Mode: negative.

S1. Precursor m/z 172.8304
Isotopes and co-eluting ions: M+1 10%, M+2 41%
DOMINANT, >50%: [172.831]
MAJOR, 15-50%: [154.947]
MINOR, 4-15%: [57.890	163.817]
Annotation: Reads as inorganic or metal-containing ion. This scan alone may not settle the call. Estimated probability 0.78. Observed at 7.0 min. Energy setting: 77.

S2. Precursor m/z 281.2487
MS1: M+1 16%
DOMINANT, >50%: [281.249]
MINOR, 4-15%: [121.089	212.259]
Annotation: Composition C18H33O2-; not identified further. This scan alone may not settle the call. Observed at 7.0 min. Energy setting: 77.

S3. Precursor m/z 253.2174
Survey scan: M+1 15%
DOMINANT, >50%: [253.217 [precursor]]
MINOR, 4-15%: [160.833	209.155 [C13H21O2- (C3H8 lost)]]
Annotation: Ion C16H29O2-, likely [M-H]- of C16H30O2; structure open. This scan alone may not settle the call. Estimated probability 0.73. Observed at 7.0 min. Energy setting: 77.

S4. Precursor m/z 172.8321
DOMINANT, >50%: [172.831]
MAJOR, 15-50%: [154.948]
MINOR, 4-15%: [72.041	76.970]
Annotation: Reads as inorganic or metal-containing ion. This scan alone may not settle the call. Estimated probability 0.78. Observed at 7.0 min. Energy setting: 77.

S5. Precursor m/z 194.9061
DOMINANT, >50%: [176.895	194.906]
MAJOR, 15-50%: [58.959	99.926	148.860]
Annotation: Reads as inorganic or metal-containing ion. Estimated probability 0.80. Observed at 7.0 min. Energy setting: 77.

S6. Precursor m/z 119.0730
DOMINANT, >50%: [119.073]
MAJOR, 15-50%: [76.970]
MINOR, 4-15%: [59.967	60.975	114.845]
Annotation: Reads as inorganic or metal-containing ion. Estimated probability 0.80. The spectrum may be mixed. Observed at 7.0 min. Energy setting: 77.

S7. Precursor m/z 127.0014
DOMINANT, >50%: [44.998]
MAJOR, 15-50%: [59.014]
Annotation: Probably not a sample metabolite as such: salt cluster ion, C3H4O4Na-. Estimated probability 0.97. The spectrum may be mixed. Observed at 7.0 min. Energy setting: 77.

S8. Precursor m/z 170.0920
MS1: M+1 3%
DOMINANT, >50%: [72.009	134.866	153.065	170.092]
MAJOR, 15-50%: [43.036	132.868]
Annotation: Mass differences fit NH3 to 153.065. Observed at 7.0 min. Energy setting: 77.

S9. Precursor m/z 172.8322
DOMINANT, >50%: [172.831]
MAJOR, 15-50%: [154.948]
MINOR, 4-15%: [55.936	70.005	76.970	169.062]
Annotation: Reads as inorganic or metal-containing ion. Estimated probability 0.65. Observed at 7.0 min. Energy setting: 77.

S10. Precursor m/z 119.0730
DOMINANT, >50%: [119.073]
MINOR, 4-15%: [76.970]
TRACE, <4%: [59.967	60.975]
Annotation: Reads as inorganic or metal-containing ion. Estimated probability 0.80. Observed at 7.1 min. Energy setting: 77.

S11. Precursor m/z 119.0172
DOMINANT, >50%: [76.970 [CHO2S- (C3H6 lost)]	119.017 [precursor]]
MAJOR, 15-50%: [72.064]
MINOR, 4-15%: [59.019	59.967	60.975 [CHOS- (C3H6O lost)]	90.906	101.007 [C4H5OS- (H2O lost)]]
Annotation: Ion formula probably C4H7O2S-. Likely class: Sulfonyls. Estimated probability 0.51. The spectrum may be mixed. Observed at 7.1 min. Energy setting: 77.

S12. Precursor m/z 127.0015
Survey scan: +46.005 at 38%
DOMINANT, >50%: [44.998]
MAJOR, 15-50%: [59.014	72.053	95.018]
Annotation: Probably not a sample metabolite as such: salt cluster ion, C3H4O4Na-. Estimated probability 0.96. Observed at 7.1 min. Energy setting: 77.

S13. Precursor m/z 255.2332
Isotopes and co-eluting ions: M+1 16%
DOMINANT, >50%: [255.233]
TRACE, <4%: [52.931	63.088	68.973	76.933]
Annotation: Composition C16H31O2-; not identified further. Observed at 7.1 min. Energy setting: 77.

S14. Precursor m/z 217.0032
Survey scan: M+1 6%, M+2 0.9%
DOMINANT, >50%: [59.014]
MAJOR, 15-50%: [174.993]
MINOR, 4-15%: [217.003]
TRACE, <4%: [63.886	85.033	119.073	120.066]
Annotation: Mass differences fit C2H2O to 174.993. Observed at 7.1 min. Energy setting: 77.

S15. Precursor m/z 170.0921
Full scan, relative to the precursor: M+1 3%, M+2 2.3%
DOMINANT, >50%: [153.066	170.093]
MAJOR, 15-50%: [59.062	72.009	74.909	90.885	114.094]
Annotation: Mass differences fit NH3 to 153.066. Observed at 7.1 min. Energy setting: 77.

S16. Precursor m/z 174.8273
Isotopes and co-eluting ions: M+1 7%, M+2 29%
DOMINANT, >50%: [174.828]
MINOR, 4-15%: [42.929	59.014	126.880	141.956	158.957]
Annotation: Reads as inorganic or metal-containing ion. Estimated probability 0.65. Observed at 7.1 min. Energy setting: 77.

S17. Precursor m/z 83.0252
DOMINANT, >50%: [83.025 [precursor]]
MAJOR, 15-50%: [41.015]
MINOR, 4-15%: [68.002 [C2N2O-•]	70.046]
Annotation: Ion C3H3N2O-, likely [M-H]- of C3H4N2O; structure open. Estimated probability 0.79. Observed at 7.1 min. Energy setting: 77.
Ranked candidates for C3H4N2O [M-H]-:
- 28% 1,3-Dihydroimidazol-2-one, O=c1[nH]cc[nH]1
- 5% Cyanoacetamide, N#CCC(N)=O
- 67% none of these

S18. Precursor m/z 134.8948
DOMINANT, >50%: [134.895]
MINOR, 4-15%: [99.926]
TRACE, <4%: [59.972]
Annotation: Reads as inorganic or metal-containing ion. This scan alone may not settle the call. Estimated probability 0.78. The spectrum may be mixed. Observed at 7.1 min. Energy setting: 77.

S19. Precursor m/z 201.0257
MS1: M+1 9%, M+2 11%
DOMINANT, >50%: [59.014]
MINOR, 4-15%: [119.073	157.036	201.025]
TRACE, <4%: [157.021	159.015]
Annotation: Candidate ion formulas, none certain: C5H13O4S2- 0.12. Observed at 7.1 min. Energy setting: 77.

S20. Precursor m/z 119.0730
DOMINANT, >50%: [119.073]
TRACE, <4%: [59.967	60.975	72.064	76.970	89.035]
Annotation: Reads as inorganic or metal-containing ion. This scan alone may not settle the call. Estimated probability 0.78. Observed at 7.1 min. Energy setting: 77.

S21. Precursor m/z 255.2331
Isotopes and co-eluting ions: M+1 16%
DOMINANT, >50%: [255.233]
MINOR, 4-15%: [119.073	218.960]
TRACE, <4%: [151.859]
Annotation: Composition C16H31O2-; not identified further. Observed at 7.1 min. Energy setting: 77.

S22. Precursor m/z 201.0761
DOMINANT, >50%: [59.014 [C2H3O2- (C7H10O3 lost)]]
MINOR, 4-15%: [119.073	157.036]
TRACE, <4%: [61.989]
Annotation: Ion formula probably C9H13O5-. Estimated probability 0.60. The spectrum may be mixed. Observed at 7.1 min. Energy setting: 77.

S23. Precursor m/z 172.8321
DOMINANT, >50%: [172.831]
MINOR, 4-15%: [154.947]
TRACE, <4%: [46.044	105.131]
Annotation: Reads as inorganic or metal-containing ion. This scan alone may not settle the call. Estimated probability 0.78. Observed at 7.1 min. Energy setting: 77.

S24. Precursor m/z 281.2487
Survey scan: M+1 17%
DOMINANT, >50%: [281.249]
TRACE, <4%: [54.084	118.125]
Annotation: Ion formula probably C18H33O2-. This scan alone may not settle the call. Observed at 7.1 min. Energy setting: 77.

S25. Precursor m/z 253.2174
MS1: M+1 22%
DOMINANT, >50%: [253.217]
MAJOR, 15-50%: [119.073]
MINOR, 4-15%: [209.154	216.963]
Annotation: Ion formula probably C16H29O2-. Observed at 7.2 min. Energy setting: 77.

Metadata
Instrument: Thermo Orbitrap Exploris 240
Preparation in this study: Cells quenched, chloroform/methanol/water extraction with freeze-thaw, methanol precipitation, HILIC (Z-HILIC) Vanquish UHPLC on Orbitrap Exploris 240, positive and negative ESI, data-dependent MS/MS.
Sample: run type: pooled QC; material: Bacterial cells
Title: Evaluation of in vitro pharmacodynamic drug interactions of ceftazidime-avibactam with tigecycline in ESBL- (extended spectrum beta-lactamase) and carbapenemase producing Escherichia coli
